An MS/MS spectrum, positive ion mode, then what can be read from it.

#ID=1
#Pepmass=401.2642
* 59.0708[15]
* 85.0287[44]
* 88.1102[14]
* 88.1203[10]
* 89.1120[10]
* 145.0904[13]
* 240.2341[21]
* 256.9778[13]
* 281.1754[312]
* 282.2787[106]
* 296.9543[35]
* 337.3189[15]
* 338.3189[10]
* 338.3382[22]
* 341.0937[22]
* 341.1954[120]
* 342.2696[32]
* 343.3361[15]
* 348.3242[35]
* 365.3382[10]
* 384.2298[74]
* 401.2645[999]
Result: Low-mass fragments fit 85.0287 C4H5O2+. Tentative formulas, best first: C20H37N2O6+, score 0.10. Observed at 108 s.

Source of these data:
Sample metadata: run type: pooled QC
Title: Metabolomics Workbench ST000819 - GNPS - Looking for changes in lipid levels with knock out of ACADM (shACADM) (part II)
